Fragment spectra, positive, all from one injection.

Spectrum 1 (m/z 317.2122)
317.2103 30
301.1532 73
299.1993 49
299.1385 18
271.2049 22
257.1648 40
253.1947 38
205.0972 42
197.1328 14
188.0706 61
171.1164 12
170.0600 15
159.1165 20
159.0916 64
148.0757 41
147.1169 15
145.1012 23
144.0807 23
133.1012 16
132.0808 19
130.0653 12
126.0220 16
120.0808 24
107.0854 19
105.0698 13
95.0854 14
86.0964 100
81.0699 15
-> By mass alone: 159.1165 C12H15+, 147.1169 C11H15+, 145.1012 C11H13+, 133.1012 C10H13+, 107.0854 C8H11+, 105.0698 C8H9+, 95.0854 C7H11+, 86.0964 C5H12N+, 81.0699 C6H9+. Retention 2.8 min.

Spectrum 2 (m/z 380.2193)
251.1499 11 C14H21NO3+•
249.1235 8 C13H17N2O3+
223.1553 11 C10H23O5+
222.1315 4
221.1285 27 C12H17N2O2+
215.1391 23 C10H19N2O3+
194.0816 3
188.1478 10
187.1443 100 C9H19N2O2+
178.1366 4
176.1069 10 C11H14NO+
166.0862 6 C9H12NO2+
143.1179 6 C7H15N2O+
142.1246 4
126.0221 10
121.0845 3
120.0809 30 C8H10N+
116.0708 3
110.0714 22 C5H8N3+
101.0710 18 C4H9N2O+
95.0855 4
86.0965 44 C5H12N+
84.0444 4
81.0699 4
74.0602 12 C3H8NO+
72.0810 9 C4H10N+
70.0654 10 C4H8N+
56.0499 4 C3H6N+
-> Ion C19H30N3O5+, likely [M+H]+ of C19H29N3O5; structure open. Class: Polypeptides. Retention 2.8 min.
Chance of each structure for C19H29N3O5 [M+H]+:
- Thr-Phe-Ile, CCC(C)C(NC(=O)C(Cc1ccccc1)NC(=O)C(N)C(C)O)C(=O)O (16%)
- Thr-Phe-Leu, CC(C)CC(NC(=O)C(Cc1ccccc1)NC(=O)C(N)C(C)O)C(=O)O (5%)
- other (79%)

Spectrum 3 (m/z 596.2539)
480.2757 12
463.2704 31
462.2671 92 C22H40NO9+
338.2551 19
337.2517 67 C24H33O+
336.2394 8
335.2361 7 C24H31O+
320.2448 10
319.2412 34 C24H31+
241.1950 8 C18H25+
227.1781 13 C17H23+
227.1429 29 C16H19O+
225.1637 7 C17H21+
213.1637 15 C16H21+
211.1481 8 C16H19+
209.1324 31 C16H17+
208.0638 30 C7H14NO4S+
199.1482 17 C15H19+
185.1325 9 C14H17+
159.1166 14 C12H15+
157.1011 8 C12H13+
145.1012 9 C11H13+
133.1012 7 C10H13+
126.0220 100 C2H8NO3S+
119.0855 7 C9H11+
107.0855 9 C8H11+
95.0854 7 C7H11+
81.0699 7 C6H9+
-> [M+H]+ of C26H45NO10S2; a weak lead is 3-Sulfocholyltaurine, CC(CCC(=O)NCCS(=O)(=O)O)C1CCC2C3C(O)CC4CC(OS(=O)(=O)O)CCC4(C)C3CC(O)C12C or something close to it. Class: Steroids and steroid derivatives. Retention 2.9 min.
Chance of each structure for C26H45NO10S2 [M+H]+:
- 3-Sulfocholyltaurine, CC(CCC(=O)NCCS(=O)(=O)O)C1CCC2C3C(O)CC4CC(OS(=O)(=O)O)CCC4(C)C3CC(O)C12C (40%)
- CC(CCC(=O)NCCS(=O)(=O)O)C1CCC2C3C(OS(=O)(=O)O)CC4CC(O)CCC4(C)C3CC(O)C12C (13%)
- CC(CCC(=O)NCCS(=O)(=O)O)C1CCC2C3C(OS(=O)(=O)O)C(O)C4CC(O)CCC4(C)C3CCC12C (6%)
- other (41%)

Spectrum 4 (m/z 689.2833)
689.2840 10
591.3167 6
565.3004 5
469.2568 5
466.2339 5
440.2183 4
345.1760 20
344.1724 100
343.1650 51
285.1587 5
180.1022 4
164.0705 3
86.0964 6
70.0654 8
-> By mass alone: 86.0964 C5H12N+, 70.0654 C4H8N+. Retention 2.9 min.

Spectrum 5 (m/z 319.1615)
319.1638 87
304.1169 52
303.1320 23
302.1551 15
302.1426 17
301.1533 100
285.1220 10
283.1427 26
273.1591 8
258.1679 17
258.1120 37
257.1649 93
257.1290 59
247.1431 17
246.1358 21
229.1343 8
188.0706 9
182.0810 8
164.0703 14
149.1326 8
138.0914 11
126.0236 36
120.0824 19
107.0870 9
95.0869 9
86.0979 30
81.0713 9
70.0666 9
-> By mass alone: 149.1326 C11H17+. Retention 2.9 min.

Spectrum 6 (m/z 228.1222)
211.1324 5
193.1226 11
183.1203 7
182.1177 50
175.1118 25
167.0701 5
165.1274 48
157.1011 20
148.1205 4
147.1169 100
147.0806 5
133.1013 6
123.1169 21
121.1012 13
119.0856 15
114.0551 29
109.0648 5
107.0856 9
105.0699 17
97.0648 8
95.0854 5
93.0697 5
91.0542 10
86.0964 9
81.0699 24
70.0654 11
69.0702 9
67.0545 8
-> Ion C11H18NO4+, likely [M+H]+ of C11H17NO4; structure open. Retention 2.9 min.

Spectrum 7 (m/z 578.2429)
463.2707 32
462.2673 100
338.2554 20
337.2519 72 C24H33O+
320.2445 9
319.2414 39 C24H31+
241.1946 8 C18H25+
227.1785 14 C17H23+
227.1431 26 C16H19O+
225.1636 10 C17H21+
213.1638 23 C16H21+
211.1483 10 C16H19+
209.1325 30 C16H17+
208.0638 25 C7H14NO4S+
199.1483 19 C15H19+
185.1325 10 C14H17+
159.1168 20 C12H15+
157.1008 8 C12H13+
147.1169 10 C11H15+
145.1014 10 C11H13+
126.0220 99 C2H8NO3S+
109.1012 8 C8H13+
107.0855 12 C8H11+
95.0854 9 C7H11+
86.0964 20 C5H12N+
81.0699 9 C6H9+
72.0810 11 C4H10N+
70.0654 18 C4H8N+
-> [M+H-H2O]+ of C26H45NO10S2; a weak lead is 3-Sulfocholyltaurine, CC(CCC(=O)NCCS(=O)(=O)O)C1CCC2C3C(O)CC4CC(OS(=O)(=O)O)CCC4(C)C3CC(O)C12C or something close to it. Class: Steroids and steroid derivatives. Retention 2.9 min.
Chance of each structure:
- 3-Sulfocholyltaurine, CC(CCC(=O)NCCS(=O)(=O)O)C1CCC2C3C(O)CC4CC(OS(=O)(=O)O)CCC4(C)C3CC(O)C12C as [M+H-H2O]+ (20%)
- CC(CCC(=O)NCCS(=O)(=O)O)C1CCC2C3C(OS(=O)(=O)O)CC4CC(O)CCC4(C)C3CC(O)C12C as [M+H-H2O]+ (7%)
- CC(CCC(=O)NCCS(=O)(=O)O)C1CCC2C3C(O)C=C4CC(OS(=O)(=O)O)CCC4(C)C3CCC12C as [M+H]+ (6%)
- other (67%)

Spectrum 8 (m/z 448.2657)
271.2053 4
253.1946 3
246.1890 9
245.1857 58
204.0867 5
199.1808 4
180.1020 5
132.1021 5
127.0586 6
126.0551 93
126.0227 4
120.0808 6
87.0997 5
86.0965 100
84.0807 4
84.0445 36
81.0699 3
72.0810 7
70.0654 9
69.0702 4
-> Ranked ion formulas (unconfirmed): C20H38N3O8+ (86% of fragment height). Precursor loses C8H13NO5 to 245.1857. By mass alone: 120.0808 C8H10N+, 86.0965 C5H12N+, 84.0445 C4H6NO+, 72.0810 C4H10N+, 70.0654 C4H8N+. Retention 2.9 min.

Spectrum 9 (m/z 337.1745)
183.0847 10
182.0813 89 C9H12NO3+
177.1024 4
165.0741 10
164.0705 100 C9H10NO2+
143.1180 4
136.0758 9 C8H10NO+
124.0758 14 C7H10NO+
120.0809 7 C8H10N+
86.0964 5 C5H12N+
-> Ion C17H25N2O5+, likely [M+H]+ of C17H24N2O5; structure open. This scan alone may not settle the call. Retention 2.9 min.

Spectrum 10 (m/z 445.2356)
445.2333 22 C24H33N2O6+ precursor
268.1732 14
267.1697 75 C14H23N2O3+
251.1468 17
250.1433 100 C14H20NO3+
249.1597 5 C14H21N2O2+
179.0703 15 C10H11O3+
138.0634 4
137.0598 48 C8H9O2+
86.0964 15 C5H12N+
73.0843 3
72.0810 64 C4H10N+
70.0654 6 C4H8N+
-> Tentatively JBIR-94, COc1cc(CCC(=O)NCCCCNC(=O)CCc2ccc(O)c(OC)c2)ccc1O (C24H32N2O6, [M+H]+). Class: Phenols. Retention 2.9 min.
Chance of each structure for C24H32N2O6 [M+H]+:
- JBIR-94, COc1cc(CCC(=O)NCCCCNC(=O)CCc2ccc(O)c(OC)c2)ccc1O (69%)
- other (31%)

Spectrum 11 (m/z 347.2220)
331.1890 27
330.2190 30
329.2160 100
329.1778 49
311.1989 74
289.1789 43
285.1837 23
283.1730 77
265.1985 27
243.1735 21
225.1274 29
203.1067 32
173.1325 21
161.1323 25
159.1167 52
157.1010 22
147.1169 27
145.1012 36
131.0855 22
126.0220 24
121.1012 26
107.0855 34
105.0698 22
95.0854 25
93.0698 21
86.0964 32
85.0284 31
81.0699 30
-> By mass alone: 173.1325 C13H17+, 161.1323 C12H17+, 159.1167 C12H15+, 157.1010 C12H13+, 147.1169 C11H15+, 145.1012 C11H13+, 131.0855 C10H11+, 121.1012 C9H13+, 107.0855 C8H11+, 105.0698 C8H9+, 95.0854 C7H11+, 93.0698 C7H9+, 86.0964 C5H12N+, 85.0284 C4H5O2+, 81.0699 C6H9+. Retention 2.9 min.

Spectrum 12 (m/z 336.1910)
319.2419 5
299.1794 3
227.1428 6 C16H19O+
209.1323 13 C16H17+
183.0847 6
182.0813 100 C9H12NO3+
177.1023 13 C10H13N2O+
171.1128 16 C8H15N2O2+
167.0895 3
166.0861 28 C9H12NO2+
165.0740 5
164.0704 98 C9H10NO2+
144.1216 7
143.1179 84 C7H15N2O+
136.0757 11 C8H10NO+
126.0220 8
124.0757 18 C7H10NO+
121.1013 3
121.0842 5
120.0808 54 C8H10N+
107.0855 3
95.0854 5 C7H11+
87.0996 3
86.0964 59 C5H12N+
84.0808 3
81.0699 4
72.0810 5 C4H10N+
70.0653 9 C4H8N+
-> [M+H]+ of C17H25N3O4; a weak lead is Gly-Leu-Phe, CC(C)CC(NC(=O)CN)C(=O)NC(Cc1ccccc1)C(=O)O or something close to it. Retention 2.9 min.
Chance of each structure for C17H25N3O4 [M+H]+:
- Gly-Leu-Phe, CC(C)CC(NC(=O)CN)C(=O)NC(Cc1ccccc1)C(=O)O (14%)
- Leu-Gly-Phe, CC(C)CC(N)C(=O)NCC(=O)NC(Cc1ccccc1)C(=O)O (4%)
- Gly-Ile-Phe, CCC(C)C(NC(=O)CN)C(=O)NC(Cc1ccccc1)C(=O)O (4%)
- other (78%)

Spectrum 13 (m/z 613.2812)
516.2996 6 C26H46NO7S+ loss of H3NO3S
499.2914 6
498.2887 17 C23H48NO6S2+
481.2810 9
480.2779 30
464.2687 6 C22H42NO7S+
463.2705 33
462.2672 100
338.2552 14
337.2518 51
320.2448 7
319.2413 26
241.1947 6 C18H25+
227.1783 8 C17H23+
227.1430 17 C16H19O+
225.1636 4
215.1399 4
213.1637 9 C16H21+
211.1482 4
210.1358 4
209.1324 18
208.0637 16 C7H14NO4S+
199.1483 9 C15H19+
185.1326 4 C14H17+
159.1167 8 C12H15+
126.0220 47 C2H8NO3S+
107.0855 4
86.0964 4 C5H12N+
-> [M+NH4]+ of C26H45NO10S2; a weak lead is 3-Sulfocholyltaurine, CC(CCC(=O)NCCS(=O)(=O)O)C1CCC2C3C(O)CC4CC(OS(=O)(=O)O)CCC4(C)C3CC(O)C12C or something close to it. Class: Steroids and steroid derivatives. Retention 2.9 min.
Chance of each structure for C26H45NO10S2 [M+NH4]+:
- 3-Sulfocholyltaurine, CC(CCC(=O)NCCS(=O)(=O)O)C1CCC2C3C(O)CC4CC(OS(=O)(=O)O)CCC4(C)C3CC(O)C12C (28%)
- CC(CCC(=O)NCCS(=O)(=O)O)C1CCC2C3C(OS(=O)(=O)O)CC4CC(O)CCC4(C)C3CC(O)C12C (14%)
- CC(CCC(=O)NCCS(=O)(=O)O)C1CCC2C3C(O)CC4CC(O)CCC4(C)C3CC(OS(=O)(=O)O)C12C (in silico) (3%)
- other (55%)

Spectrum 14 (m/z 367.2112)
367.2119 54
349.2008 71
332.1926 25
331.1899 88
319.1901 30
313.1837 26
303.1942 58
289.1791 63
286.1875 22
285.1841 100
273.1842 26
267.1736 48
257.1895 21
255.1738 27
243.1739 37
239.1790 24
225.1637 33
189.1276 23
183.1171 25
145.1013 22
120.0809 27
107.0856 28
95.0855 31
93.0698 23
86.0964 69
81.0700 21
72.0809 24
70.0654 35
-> Ranked ion formulas (unconfirmed): C21H27N4O2+ (92% of fragment height). Precursor loses H2O to 349.2008, 2 H2O to 331.1899, CH2O2 + H2O to 303.1942. By mass alone: 145.1013 C11H13+, 120.0809 C8H10N+, 107.0856 C8H11+, 95.0855 C7H11+, 93.0698 C7H9+, 86.0964 C5H12N+, 81.0700 C6H9+, 72.0809 C4H10N+, 70.0654 C4H8N+. Retention 2.9 min.

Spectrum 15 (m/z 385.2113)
385.2113 25 C22H29N2O4+ precursor
316.1902 11 C19H26NO3+ loss of C3H3NO
269.1899 4 C19H25O+
238.1627 12
237.1595 71 C13H21N2O2+
221.1364 17
220.1332 100 C13H18NO2+
219.1497 5 C13H19N2O+
180.1021 3
149.0598 21 C9H9O2+
126.0220 3
121.0649 8 C8H9O+
120.0808 5 C8H10N+
107.0491 19 C7H7O+
86.0965 30 C5H12N+
72.0810 54 C4H10N+
70.0654 19 C4H8N+
-> Tentative composition C22H29N2O4+. Retention 3.0 min.

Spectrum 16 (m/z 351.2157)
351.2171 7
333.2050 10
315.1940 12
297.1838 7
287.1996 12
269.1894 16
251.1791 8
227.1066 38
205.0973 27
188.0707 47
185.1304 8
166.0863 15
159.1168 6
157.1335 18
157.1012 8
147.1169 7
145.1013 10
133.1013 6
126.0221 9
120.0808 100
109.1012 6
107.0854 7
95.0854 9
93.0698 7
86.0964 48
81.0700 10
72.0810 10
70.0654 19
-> Precursor loses H2O to 333.2050, 2 H2O to 315.1940, CH2O2 + H2O to 287.1996. By mass alone: 159.1168 C12H15+, 157.1012 C12H13+, 147.1169 C11H15+, 145.1013 C11H13+, 133.1013 C10H13+, 120.0808 C8H10N+, 109.1012 C8H13+, 107.0854 C8H11+, 95.0854 C7H11+, 93.0698 C7H9+, 86.0964 C5H12N+, 81.0700 C6H9+, 72.0810 C4H10N+, 70.0654 C4H8N+. Retention 3.0 min.

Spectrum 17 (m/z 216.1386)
216.1383 100 C14H18NO+ precursor
202.1189 18
201.1151 90 C13H15NO+•
188.1071 11 C12H14NO+ loss of C2H4
186.0916 3
173.0835 5
157.1222 8
142.1228 22
125.0962 4 C8H13O+ loss of C6H5N
114.1278 10
107.0857 4
105.0699 4 C8H9+
103.0503 3
99.0804 8 C6H11O+
87.0553 12
85.0397 19
81.0699 3
74.0602 6 C3H8NO+
72.0810 5 C4H10N+
71.0858 9 C5H11+
70.0654 5 C4H8N+
60.0448 10 C2H6NO+
55.0546 3
-> Ion C14H18NO+, likely [M+H]+ of C14H17NO; structure open. Retention 3.0 min.

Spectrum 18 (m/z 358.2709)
245.1857 6 C12H25N2O3+
227.1753 15 C12H23N2O2+
200.1841 5
199.1807 39 C11H23N2O+
175.0755 3
137.0599 7 C8H9O2+
87.0997 6
86.0965 100 C5H12N+
72.0810 5 C4H10N+
70.0654 5 C4H8N+
-> Ion C18H36N3O4+, likely [M+H]+ of C18H35N3O4; structure open. Retention 3.0 min.
Chance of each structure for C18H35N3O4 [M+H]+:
- Leu-leu-leu, CC(C)CC(N)C(=O)NC(CC(C)C)C(=O)NC(CC(C)C)C(=O)O (15%)
- Ile-Ile-Ile, CCC(C)C(N)C(=O)NC(C(=O)NC(C(=O)O)C(C)CC)C(C)CC (4%)
- other (81%)

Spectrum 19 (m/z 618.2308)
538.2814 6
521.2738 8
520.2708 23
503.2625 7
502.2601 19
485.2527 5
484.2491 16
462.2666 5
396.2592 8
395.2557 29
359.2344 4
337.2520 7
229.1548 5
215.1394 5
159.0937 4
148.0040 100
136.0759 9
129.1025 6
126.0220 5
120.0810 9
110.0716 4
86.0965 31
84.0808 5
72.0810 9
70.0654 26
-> Tentative composition C26H43NNaO10S2+. The selected precursor is its M+2 isotope peak. Retention 3.0 min.

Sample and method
Source: Mus musculus
Mass spectrometer: Q-Exactive
Preparation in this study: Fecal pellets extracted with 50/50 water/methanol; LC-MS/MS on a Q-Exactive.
Cage: 3
Dose: 8 weeks
Latitude and longitude as deposited: 32.84 N, 117.26 W
Extract: 50/50 water/methanol
Material: feces
Setting: On counter
Genotype: LDLR knockout
Treatment: room air control
Medium: high-fat diet
Time: collection 13
Dataset: Mouse Fecal Metabolites
Keywords: Mouse, Fecal, Feces
